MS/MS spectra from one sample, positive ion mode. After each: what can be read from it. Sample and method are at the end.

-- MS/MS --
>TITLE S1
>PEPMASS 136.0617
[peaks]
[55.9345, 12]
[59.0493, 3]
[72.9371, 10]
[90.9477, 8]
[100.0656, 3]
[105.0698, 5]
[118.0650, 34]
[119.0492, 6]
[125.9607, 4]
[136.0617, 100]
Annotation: Ion formula probably C5H6N5+. RT = 2.5 min

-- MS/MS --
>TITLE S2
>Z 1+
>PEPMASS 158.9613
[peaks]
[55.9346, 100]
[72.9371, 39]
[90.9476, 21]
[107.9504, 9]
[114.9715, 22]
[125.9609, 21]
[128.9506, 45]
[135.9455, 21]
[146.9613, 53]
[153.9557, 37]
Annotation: Reads as inorganic or metal-containing ion. RT = 2.5 min

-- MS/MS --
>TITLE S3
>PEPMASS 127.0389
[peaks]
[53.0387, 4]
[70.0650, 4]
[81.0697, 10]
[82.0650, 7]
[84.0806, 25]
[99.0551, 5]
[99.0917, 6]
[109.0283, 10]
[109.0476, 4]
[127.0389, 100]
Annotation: Losses from the precursor: H2O to 109.0283, C2H2O3 to 53.0387. Low-mass fragments fit 109.0283 C6H5O2+, 53.0387 C4H5+. No formula scored well. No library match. RT = 2.6 min

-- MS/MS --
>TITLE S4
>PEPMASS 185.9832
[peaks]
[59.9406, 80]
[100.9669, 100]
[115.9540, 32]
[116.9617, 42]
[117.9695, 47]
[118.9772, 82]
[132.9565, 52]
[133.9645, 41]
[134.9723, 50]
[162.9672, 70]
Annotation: Reads as inorganic or metal-containing ion. RT = 2.6 min

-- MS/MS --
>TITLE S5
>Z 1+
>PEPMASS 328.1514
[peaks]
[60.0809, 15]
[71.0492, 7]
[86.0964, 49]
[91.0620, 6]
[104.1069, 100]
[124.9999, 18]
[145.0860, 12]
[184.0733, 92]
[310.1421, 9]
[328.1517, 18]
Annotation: Tentatively the lipid LPC 4:0 (C12H26NO7P, [M+H]+). RT = 2.6 min.
Fragment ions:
m/z 328.1517 C12H27NO7P+ (precursor)
m/z 310.1421 C12H25NO6P+ loss of H2O
m/z 184.0733 C5H15NO4P+ loss of C7H12O3
m/z 145.0860 C7H13O3+ loss of C5H14NO4P
m/z 124.9999 C2H6O4P+
m/z 104.1069 C5H14NO+
m/z 86.0964 C5H12N+
m/z 71.0492 C4H7O+
m/z 60.0809 C3H10N+

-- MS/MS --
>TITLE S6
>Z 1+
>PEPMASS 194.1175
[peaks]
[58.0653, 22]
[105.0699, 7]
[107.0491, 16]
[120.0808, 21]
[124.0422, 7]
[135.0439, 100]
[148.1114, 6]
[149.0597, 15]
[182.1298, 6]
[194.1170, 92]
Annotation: [M]+ of C11H16NO2; best candidate, uncertain: (4-carboxyphenyl)methyl-trimethylazanium, C[N+](C)(C)Cc1ccc(C(=O)O)cc1. RT = 2.6 min.
Structure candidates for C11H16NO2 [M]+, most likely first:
(4-carboxyphenyl)methyl-trimethylazanium, C[N+](C)(C)Cc1ccc(C(=O)O)cc1: 54%
(3-carboxyphenyl)methyl-trimethylazanium, C[N+](C)(C)Cc1cccc(C(=O)O)c1: 6%
something else: 40%
Fragment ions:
m/z 194.1170 C11H16NO2+ (precursor)
m/z 149.0597 C9H9O2+ loss of C2H7N
m/z 148.1114 C10H14N+ loss of CH2O2
m/z 135.0439 C8H7O2+ loss of C3H9N
m/z 120.0808 C8H10N+ loss of C3H6O2
m/z 107.0491 C7H7O+ loss of C4H9NO
m/z 105.0699 C8H9+ loss of C3H7NO2
m/z 58.0653 C3H8N+ loss of C8H8O2

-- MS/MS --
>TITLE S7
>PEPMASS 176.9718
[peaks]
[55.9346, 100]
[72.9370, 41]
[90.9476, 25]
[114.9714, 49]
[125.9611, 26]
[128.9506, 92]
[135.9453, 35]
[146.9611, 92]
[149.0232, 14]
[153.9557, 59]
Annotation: Reads as inorganic or metal-containing ion. RT = 2.7 min

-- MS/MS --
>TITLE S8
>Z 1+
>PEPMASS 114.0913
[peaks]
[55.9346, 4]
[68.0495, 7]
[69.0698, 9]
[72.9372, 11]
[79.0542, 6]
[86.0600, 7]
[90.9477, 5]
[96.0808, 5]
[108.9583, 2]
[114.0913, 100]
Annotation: C6H12NO+; most likely C6H11NO as [M+H]+. No structure assigned. RT = 2.7 min.
Structure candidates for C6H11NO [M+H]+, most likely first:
Caprolactam, OC1=NCCCCC1: 42%
cyclopentanecarboxamide, NC(=O)C1CCCC1: 3%
2-hydroxyhexanenitrile, CCCCC(O)C#N: 3%
something else: 52%
Fragment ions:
m/z 114.0913 C6H12NO+ (precursor)
m/z 96.0808 C6H10N+ loss of H2O
m/z 86.0600 C4H8NO+ loss of C2H4
m/z 79.0542 C6H7+ loss of H2O + NH3
m/z 69.0698 C5H9+ loss of CH3NO
m/z 68.0495 C4H6N+ loss of C2H6O

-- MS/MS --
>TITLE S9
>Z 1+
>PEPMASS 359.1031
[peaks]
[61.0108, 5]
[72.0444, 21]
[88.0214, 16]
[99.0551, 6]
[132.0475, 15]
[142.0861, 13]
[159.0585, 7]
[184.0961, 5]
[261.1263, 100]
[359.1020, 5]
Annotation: [M+H]+ of C11H23N2O7PS, probably Phosphopantetheine, CC(C)(COP(=O)(O)O)C(O)C(=O)NCCC(=O)NCCS. Class: Organic phosphoric acids and derivatives. RT = 2.8 min.
Structure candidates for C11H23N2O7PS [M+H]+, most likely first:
Phosphopantetheine, CC(C)(COP(=O)(O)O)C(O)C(=O)NCCC(=O)NCCS: 80%
something else: 20%
Fragment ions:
m/z 359.1020 C11H24N2O7PS+ (precursor)
m/z 261.1263 C11H21N2O3S+ (piece *CC(C)(C)C(O)C(=O)NCCC(=O)NCCS)
m/z 184.0961 C9H14NO3+ loss of C2H10NO4PS
m/z 159.0585 C6H11N2OS+
m/z 142.0861 C7H12NO2+
m/z 132.0475 C5H10NOS+ (piece *CCC(=O)NCCS)
m/z 99.0551 C4H7N2O+
m/z 88.0214 C3H6NS+
m/z 72.0444 C3H6NO+
m/z 61.0108 C2H5S+

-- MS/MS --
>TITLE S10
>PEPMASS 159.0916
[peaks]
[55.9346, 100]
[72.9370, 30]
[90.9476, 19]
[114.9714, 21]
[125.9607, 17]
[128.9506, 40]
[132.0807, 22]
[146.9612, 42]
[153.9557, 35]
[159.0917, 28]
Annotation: Reads as inorganic or metal-containing ion. RT = 2.9 min

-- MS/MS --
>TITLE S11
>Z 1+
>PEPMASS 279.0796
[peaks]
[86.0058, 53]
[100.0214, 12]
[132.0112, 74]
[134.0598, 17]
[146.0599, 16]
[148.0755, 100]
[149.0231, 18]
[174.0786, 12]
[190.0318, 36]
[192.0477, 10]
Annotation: [M+H]+ of C13H14N2O3S, probably O=C(O)C1CSC(Cc2c[nH]c3ccc(O)cc23)N1. Class: Carboxylic acids and derivatives. RT = 2.9 min.
Structure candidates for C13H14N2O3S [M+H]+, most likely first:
O=C(O)C1CSC(Cc2c[nH]c3ccc(O)cc23)N1: 71%
something else: 29%
Fragment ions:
m/z 192.0477 C10H10NOS+ loss of C3H5NO2
m/z 190.0318 C10H8NOS+ loss of C3H7NO2
m/z 174.0786 C10H10N2O+•
m/z 149.0231 C8H5O3+ loss of C5H10N2S
m/z 148.0755 C9H10NO+ (piece *Cc1c[nH]c2ccc(O)cc12)
m/z 146.0599 C9H8NO+ (piece *Cc1c[nH]c2ccc(O)cc12)
m/z 134.0598 C8H8NO+ (piece *c1c[nH]c2ccc(O)cc12)
m/z 132.0112 C4H6NO2S+ (piece *C1NC(C(=O)O)CS1)
m/z 100.0214 C4H6NS+ loss of C9H9NO3
m/z 86.0058 C3H4NS+ loss of C10H11NO3

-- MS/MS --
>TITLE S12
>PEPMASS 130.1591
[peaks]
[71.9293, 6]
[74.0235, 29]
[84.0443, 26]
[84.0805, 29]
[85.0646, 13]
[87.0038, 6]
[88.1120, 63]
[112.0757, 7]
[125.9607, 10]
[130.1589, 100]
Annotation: Ion formula probably C8H20N+. RT = 3.0 min

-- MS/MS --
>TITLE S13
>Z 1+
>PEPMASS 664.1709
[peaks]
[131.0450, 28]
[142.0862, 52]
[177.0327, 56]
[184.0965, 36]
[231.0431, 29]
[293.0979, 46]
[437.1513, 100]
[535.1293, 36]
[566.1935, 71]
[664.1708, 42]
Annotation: Losses from the precursor: H3PO4 to 566.1935, C5H7NO3 to 535.1293. Low-mass fragments fit 142.0862 C7H12NO2+. No formula scored well. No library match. RT = 3.0 min

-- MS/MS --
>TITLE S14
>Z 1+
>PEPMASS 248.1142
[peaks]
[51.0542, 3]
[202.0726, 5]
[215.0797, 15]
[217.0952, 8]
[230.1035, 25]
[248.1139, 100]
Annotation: C11H14N5O2+; most likely C11H13N5O2 as [M+H]+. No structure assigned. A better scan would help confirm this. RT = 3.0 min.
Structure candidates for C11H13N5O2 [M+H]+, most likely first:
CC(CO)c1cn2c3nc[nH]c3c(=O)n(C)c2n1 (in silico): 12%
something else: 88%
Fragment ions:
m/z 248.1139 C11H14N5O2+ (precursor)
m/z 230.1035 C11H12N5O+ loss of H2O
m/z 217.0952 C10H11N5O+•
m/z 215.0797 C10H9N5O+•
m/z 202.0726 C9H8N5O+ loss of C2H6O

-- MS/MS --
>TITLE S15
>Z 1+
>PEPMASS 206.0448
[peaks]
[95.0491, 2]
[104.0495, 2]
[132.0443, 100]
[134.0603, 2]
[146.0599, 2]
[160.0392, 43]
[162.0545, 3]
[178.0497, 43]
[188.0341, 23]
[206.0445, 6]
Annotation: [M+H]+ of C10H7NO4; best candidate, uncertain: xanthurenic acid, O=C(O)c1cc(O)c2cccc(O)c2n1. RT = 3.0 min.
Structure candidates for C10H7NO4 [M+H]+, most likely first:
xanthurenic acid, O=C(O)c1cc(O)c2cccc(O)c2n1: 64%
something else: 36%
Fragment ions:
m/z 206.0445 C10H8NO4+ (precursor)
m/z 188.0341 C10H6NO3+ loss of H2O
m/z 178.0497 C9H8NO3+ loss of CO
m/z 160.0392 C9H6NO2+ loss of CH2O2
m/z 132.0443 C8H6NO+ loss of C2H2O3

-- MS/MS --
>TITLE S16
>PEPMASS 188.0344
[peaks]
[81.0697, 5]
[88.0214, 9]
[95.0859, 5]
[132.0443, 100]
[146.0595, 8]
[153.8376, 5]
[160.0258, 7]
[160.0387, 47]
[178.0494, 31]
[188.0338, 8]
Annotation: Likely calcium adduct ion: CaC4H10N3O3+. RT = 3.1 min

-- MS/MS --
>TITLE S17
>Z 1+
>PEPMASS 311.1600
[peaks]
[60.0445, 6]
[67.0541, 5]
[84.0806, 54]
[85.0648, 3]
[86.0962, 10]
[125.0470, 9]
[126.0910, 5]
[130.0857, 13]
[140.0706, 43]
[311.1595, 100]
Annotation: C15H23N2O5+; most likely C15H22N2O5 as [M+H]+. No structure assigned. RT = 3.1 min.
Fragment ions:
m/z 311.1595 C15H23N2O5+ (precursor)
m/z 140.0706 C7H10NO2+ loss of C8H13NO3
m/z 130.0857 C6H12NO2+ loss of C9H11NO3
m/z 126.0910 C7H12NO+ loss of C8H11NO4
m/z 125.0470 C6H7NO2+•
m/z 86.0962 C5H12N+
m/z 85.0648 C5H9O+
m/z 84.0806 C5H10N+
m/z 67.0541 C5H7+
m/z 60.0445 C2H6NO+

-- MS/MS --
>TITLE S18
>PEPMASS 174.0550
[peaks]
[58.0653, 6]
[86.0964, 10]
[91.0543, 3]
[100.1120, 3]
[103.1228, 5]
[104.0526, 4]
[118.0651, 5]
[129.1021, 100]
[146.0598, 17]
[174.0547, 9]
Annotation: Ion formula C10H8NO2+; adduct and structure open. A better scan would help confirm this. Some main peaks are unassigned, so the spectrum may be mixed. RT = 3.2 min

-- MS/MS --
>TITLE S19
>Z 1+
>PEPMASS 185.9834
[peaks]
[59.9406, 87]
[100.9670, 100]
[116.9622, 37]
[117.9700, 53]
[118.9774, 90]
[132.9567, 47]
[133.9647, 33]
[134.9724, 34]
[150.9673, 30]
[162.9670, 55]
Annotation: Reads as inorganic or metal-containing ion. RT = 3.2 min

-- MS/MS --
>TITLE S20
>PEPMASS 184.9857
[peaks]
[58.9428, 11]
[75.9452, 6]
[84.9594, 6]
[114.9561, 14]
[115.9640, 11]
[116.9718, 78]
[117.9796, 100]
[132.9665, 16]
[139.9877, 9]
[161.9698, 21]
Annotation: Reads as inorganic or metal-containing ion. RT = 3.2 min

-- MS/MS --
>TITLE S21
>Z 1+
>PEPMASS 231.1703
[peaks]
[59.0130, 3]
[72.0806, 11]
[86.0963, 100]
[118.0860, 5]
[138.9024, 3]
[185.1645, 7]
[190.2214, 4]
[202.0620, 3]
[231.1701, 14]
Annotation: Tentatively H-Ile-Val-OH, CCC(C)C(N)C(=O)NC(C(=O)O)C(C)C or a related isomer (C11H22N2O3, [M+H]+). Class: Carboxylic acids and derivatives. RT = 3.2 min.
Structure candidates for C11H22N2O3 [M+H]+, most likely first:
H-Ile-Val-OH, CCC(C)C(N)C(=O)NC(C(=O)O)C(C)C: 52%
Leucylvaline, CC(C)CC(N)C(=O)NC(C(=O)O)C(C)C: 6%
something else: 42%
Fragment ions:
m/z 231.1701 C11H23N2O3+ (precursor)
m/z 185.1645 C10H21N2O+ loss of CH2O2
m/z 118.0860 C5H12NO2+ loss of C6H11NO
m/z 86.0963 C5H12N+ loss of C6H11NO3
m/z 72.0806 C4H10N+ loss of C7H13NO3

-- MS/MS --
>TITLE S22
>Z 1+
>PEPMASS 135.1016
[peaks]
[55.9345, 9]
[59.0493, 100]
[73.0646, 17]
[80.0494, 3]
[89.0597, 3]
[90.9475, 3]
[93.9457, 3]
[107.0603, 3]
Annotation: [M+H]+ of C6H14O3, probably Diglyme, COCCOCCOC. RT = 3.3 min.
Structure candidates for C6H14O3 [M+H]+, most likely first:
Diglyme, COCCOCCOC: 73%
something else: 27%
Fragment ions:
m/z 73.0646 C4H9O+ loss of C2H6O2
m/z 59.0493 C3H7O+ loss of C3H8O2

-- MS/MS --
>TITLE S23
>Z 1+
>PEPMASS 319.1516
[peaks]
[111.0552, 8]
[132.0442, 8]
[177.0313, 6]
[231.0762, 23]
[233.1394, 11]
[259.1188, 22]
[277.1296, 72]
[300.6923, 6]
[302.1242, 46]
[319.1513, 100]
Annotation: Ion formula probably C14H19N6O3+. RT = 3.3 min.
Fragment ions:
m/z 319.1513 C14H19N6O3+ (precursor)
m/z 302.1242 C14H16N5O3+ loss of NH3
m/z 277.1296 C13H17N4O3+ loss of CH2N2
m/z 259.1188 C13H15N4O2+ loss of CH4N2O
m/z 233.1394 C12H17N4O+ loss of C2H2N2O2
m/z 231.0762 C12H11N2O3+ loss of C2H8N4
m/z 132.0442 C8H6NO+ loss of C6H13N5O2
m/z 111.0552 C5H7N2O+

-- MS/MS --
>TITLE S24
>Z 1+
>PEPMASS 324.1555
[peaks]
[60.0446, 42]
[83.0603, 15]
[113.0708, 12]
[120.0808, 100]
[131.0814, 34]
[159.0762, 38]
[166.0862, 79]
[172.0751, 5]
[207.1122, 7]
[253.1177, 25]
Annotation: Likely Ala-Ser-Phe, CC(N)C(=O)NC(CO)C(=O)NC(Cc1ccccc1)C(=O)O or a close isomer (C15H21N3O5, [M+H]+). RT = 3.3 min.
Structure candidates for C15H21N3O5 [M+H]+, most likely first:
Ala-Ser-Phe, CC(N)C(=O)NC(CO)C(=O)NC(Cc1ccccc1)C(=O)O: 77%
something else: 23%
Fragment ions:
m/z 253.1177 C12H17N2O4+ loss of C3H5NO
m/z 207.1122 C11H15N2O2+ loss of C4H7NO3
m/z 172.0751 C11H10NO+ loss of C4H12N2O4
m/z 166.0862 C9H12NO2+ loss of C6H10N2O3
m/z 159.0762 C6H11N2O3+ loss of C9H11NO2
m/z 131.0814 C5H11N2O2+ loss of C10H11NO3
m/z 120.0808 C8H10N+
m/z 113.0708 C5H9N2O+
m/z 83.0603 C4H7N2+
m/z 60.0446 C2H6NO+

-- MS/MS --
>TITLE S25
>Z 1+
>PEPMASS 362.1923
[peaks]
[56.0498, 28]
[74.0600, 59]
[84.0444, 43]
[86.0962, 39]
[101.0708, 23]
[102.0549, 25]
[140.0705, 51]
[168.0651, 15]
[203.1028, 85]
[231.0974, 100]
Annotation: Tentatively Thr-Glu-Ile, CCC(C)C(NC(=O)C(CCC(=O)O)NC(=O)C(N)C(C)O)C(=O)O or a related isomer (C15H27N3O7, [M+H]+). Class: Polypeptides. RT = 3.3 min.
Structure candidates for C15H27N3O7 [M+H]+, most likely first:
Thr-Glu-Leu, CC(C)CC(NC(=O)C(CCC(=O)O)NC(=O)C(N)C(C)O)C(=O)O: 25%
Thr-Glu-Ile, CCC(C)C(NC(=O)C(CCC(=O)O)NC(=O)C(N)C(C)O)C(=O)O: 9%
something else: 66%
Fragment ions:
m/z 231.0974 C9H15N2O5+ loss of C6H13NO2
m/z 203.1028 C8H15N2O4+ loss of C7H13NO3
m/z 168.0651 C8H10NO3+ loss of C7H18N2O4
m/z 140.0705 C7H10NO2+
m/z 102.0549 C4H8NO2+
m/z 101.0708 C4H9N2O+
m/z 86.0962 C5H12N+
m/z 84.0444 C4H6NO+
m/z 74.0600 C3H8NO+
m/z 56.0498 C3H6N+

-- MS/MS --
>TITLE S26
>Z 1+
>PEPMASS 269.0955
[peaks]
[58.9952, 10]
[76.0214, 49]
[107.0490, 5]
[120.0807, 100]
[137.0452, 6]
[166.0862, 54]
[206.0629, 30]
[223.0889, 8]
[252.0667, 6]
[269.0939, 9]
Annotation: Likely Cysteinyl-phenylalanine, NC(CS)C(=O)NC(Cc1ccccc1)C(=O)O or a close isomer (C12H16N2O3S, [M+H]+). RT = 3.3 min.
Structure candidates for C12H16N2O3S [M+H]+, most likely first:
Cysteinyl-phenylalanine, NC(CS)C(=O)NC(Cc1ccccc1)C(=O)O: 78%
something else: 22%
Fragment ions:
m/z 269.0939 C12H17N2O3S+ (precursor)
m/z 223.0889 C11H15N2OS+ loss of CH2O2
m/z 206.0629 C11H12NOS+ loss of CH5NO2
m/z 166.0862 C9H12NO2+ loss of C3H5NOS
m/z 120.0807 C8H10N+ loss of C4H7NO3S
m/z 107.0490 C7H7O+ loss of C5H10N2O2S
m/z 76.0214 C2H6NS+ loss of C10H11NO3
m/z 58.9952 C2H3S+

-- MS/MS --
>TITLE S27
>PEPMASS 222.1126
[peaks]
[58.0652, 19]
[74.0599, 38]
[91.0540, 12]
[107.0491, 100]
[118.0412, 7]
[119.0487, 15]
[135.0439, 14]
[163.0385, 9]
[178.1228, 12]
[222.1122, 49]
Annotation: C12H16NO3+; most likely C12H15NO3 as [M+H]+. No structure assigned. RT = 3.4 min.
Fragment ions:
m/z 222.1122 C12H16NO3+ (precursor)
m/z 178.1228 C11H16NO+ loss of CO2
m/z 163.0385 C9H7O3+ loss of C3H9N
m/z 135.0439 C8H7O2+ loss of C4H9NO
m/z 119.0487 C8H7O+ loss of C4H9NO2
m/z 107.0491 C7H7O+ loss of C5H9NO2
m/z 91.0540 C7H7+ loss of C5H9NO3
m/z 74.0599 C3H8NO+ loss of C9H8O2
m/z 58.0652 C3H8N+ loss of C9H8O3

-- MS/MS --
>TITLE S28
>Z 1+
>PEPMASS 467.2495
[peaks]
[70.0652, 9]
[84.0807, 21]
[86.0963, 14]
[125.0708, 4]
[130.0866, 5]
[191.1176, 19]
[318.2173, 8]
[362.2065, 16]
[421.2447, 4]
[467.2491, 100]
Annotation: Ion formula probably C22H35N4O7+. A better scan would help confirm this. RT = 3.4 min.
Fragment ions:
m/z 467.2491 C22H35N4O7+ (precursor)
m/z 421.2447 C21H33N4O5+ loss of CH2O2
m/z 362.2065 C19H28N3O4+ loss of C3H7NO3
m/z 318.2173 C18H28N3O2+ loss of C4H7NO5
m/z 191.1176 C11H15N2O+
m/z 130.0866 C6H12NO2+
m/z 125.0708 C6H9N2O+
m/z 86.0963 C5H12N+
m/z 84.0807 C5H10N+
m/z 70.0652 C4H8N+

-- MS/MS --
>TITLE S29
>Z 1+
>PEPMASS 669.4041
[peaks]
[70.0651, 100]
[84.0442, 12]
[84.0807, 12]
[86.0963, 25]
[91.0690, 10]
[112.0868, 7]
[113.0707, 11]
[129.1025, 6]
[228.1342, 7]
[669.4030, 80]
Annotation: Ion formula probably C29H53N10O8+. This ion alone may not settle the call. RT = 3.5 min.
Fragment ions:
m/z 669.4030 C29H53N10O8+ (precursor)
m/z 228.1342 C10H18N3O3+
m/z 129.1025 C6H13N2O+
m/z 113.0707 C5H9N2O+
m/z 112.0868 C5H10N3+
m/z 86.0963 C5H12N+
m/z 84.0807 C5H10N+
m/z 84.0442 C4H6NO+
m/z 70.0651 C4H8N+

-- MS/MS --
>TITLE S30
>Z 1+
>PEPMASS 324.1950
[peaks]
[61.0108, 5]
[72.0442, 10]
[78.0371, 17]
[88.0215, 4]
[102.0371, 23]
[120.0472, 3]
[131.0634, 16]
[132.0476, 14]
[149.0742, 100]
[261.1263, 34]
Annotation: Tentative formulas, best first: C13H30N3O4S+ (score 0.57, explains 88%). The first would be C13H29N3O4S as [M+H]+. Assuming C13H30N3O4S+: assigned ions: 261.1263 C11H21N2O3S+, 149.0742 C5H13N2OS+, 132.0476 C5H10NOS+, 131.0634 C5H11N2S+, 102.0371 C4H8NS+, 88.0215 C3H6NS+, 78.0371 C2H8NS+, 72.0442 C3H6NO+, 61.0108 C2H5S+. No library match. RT = 3.5 min

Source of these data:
Species: Mus musculus
MS platform: Q Exactive
Material: feces
Genotype: Baat knockout
Extract: 70% methanol
Study: BAAT knockout mouse metabolome
